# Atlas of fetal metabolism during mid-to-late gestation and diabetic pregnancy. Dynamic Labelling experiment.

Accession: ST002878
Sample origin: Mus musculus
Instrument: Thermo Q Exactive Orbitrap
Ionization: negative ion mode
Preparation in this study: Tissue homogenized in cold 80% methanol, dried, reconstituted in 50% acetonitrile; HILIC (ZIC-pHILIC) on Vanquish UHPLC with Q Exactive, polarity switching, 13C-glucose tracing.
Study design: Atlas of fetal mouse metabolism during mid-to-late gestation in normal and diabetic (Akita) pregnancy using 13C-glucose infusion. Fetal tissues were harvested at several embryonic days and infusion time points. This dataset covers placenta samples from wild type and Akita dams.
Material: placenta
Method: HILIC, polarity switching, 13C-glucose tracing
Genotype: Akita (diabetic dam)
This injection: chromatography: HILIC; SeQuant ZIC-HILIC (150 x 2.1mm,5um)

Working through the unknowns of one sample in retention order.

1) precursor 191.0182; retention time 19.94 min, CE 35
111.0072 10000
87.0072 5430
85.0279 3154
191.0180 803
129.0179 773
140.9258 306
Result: Composition C6H7O7-; not identified further. A better scan would help confirm this. Much of the strong signal is not assigned to this ion.

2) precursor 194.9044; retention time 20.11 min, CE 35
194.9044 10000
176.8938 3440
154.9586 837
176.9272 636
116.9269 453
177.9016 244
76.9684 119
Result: Likely inorganic or metal-containing ion. (p = 0.80)

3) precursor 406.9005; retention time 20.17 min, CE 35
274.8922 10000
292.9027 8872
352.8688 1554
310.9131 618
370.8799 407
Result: Likely inorganic or metal-containing ion. (p = 0.80)

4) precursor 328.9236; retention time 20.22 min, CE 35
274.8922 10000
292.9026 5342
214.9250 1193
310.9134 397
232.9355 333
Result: Likely inorganic or metal-containing ion. (p = 0.80)

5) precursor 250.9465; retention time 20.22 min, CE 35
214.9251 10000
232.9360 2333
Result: Likely inorganic or metal-containing ion. (p = 0.80)

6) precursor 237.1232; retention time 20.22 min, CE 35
237.1233 10000 = C12H17N2O3- precursor
193.1336 1259 = C11H17N2O-
84.9416 170
91.9544 149
Result: Ion formula probably C12H17N2O3-. (p = 0.55)

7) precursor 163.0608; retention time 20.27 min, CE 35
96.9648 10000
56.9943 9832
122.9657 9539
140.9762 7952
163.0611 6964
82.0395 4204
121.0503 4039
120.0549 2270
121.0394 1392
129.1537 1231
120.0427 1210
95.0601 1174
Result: Ion formula probably C6H11O5-. Another ion of the same compound would help confirm this. The spectrum may be mixed.

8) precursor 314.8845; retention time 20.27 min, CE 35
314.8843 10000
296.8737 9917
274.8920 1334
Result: Likely inorganic or metal-containing ion. (p = 0.65)

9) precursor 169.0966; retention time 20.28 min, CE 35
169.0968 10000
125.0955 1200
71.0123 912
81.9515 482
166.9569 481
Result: Ion formula probably C8H13N2O2-. This spectrum alone may not be enough to confirm it.

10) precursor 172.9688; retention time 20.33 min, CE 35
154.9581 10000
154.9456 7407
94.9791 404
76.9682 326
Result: Likely inorganic or metal-containing ion. (p = 0.80) The spectrum may be mixed.

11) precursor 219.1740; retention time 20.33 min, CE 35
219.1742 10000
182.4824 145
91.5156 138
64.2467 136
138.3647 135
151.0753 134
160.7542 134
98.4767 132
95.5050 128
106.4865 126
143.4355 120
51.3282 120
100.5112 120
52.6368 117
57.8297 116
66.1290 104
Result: Ion formula probably C15H23O-. A better scan would help confirm this.

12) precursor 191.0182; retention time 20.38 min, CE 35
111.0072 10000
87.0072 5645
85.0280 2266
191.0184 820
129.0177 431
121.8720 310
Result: Composition C6H7O7-; not identified further. A better scan would help confirm this. Much of the strong signal is not assigned to this ion.

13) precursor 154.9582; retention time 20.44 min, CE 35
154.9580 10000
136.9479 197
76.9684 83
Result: Likely inorganic or metal-containing ion. A better scan would help confirm this. (p = 0.78)

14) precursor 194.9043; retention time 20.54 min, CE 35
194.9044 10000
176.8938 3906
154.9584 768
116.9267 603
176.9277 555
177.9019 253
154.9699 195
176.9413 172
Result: Likely inorganic or metal-containing ion. (p = 0.80)

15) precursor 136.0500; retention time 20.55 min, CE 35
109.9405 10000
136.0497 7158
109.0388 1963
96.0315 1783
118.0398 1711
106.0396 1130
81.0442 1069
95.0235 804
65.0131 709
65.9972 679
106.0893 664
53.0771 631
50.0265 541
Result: Precursor loses H2O to 118.0398, HCN to 109.0388, CH2O to 106.0396. Formula: undetermined. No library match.

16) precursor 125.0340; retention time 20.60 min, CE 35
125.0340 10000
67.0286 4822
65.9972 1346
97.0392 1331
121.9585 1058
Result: Ion formula probably C5H5N2O2-.

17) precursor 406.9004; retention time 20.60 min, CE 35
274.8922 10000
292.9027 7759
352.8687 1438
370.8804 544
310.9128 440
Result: Likely inorganic or metal-containing ion. (p = 0.80)

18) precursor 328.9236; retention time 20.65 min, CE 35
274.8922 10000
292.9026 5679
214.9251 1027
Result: Likely inorganic or metal-containing ion. (p = 0.80)

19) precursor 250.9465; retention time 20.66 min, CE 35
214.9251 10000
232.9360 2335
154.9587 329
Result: Likely inorganic or metal-containing ion. (p = 0.80)
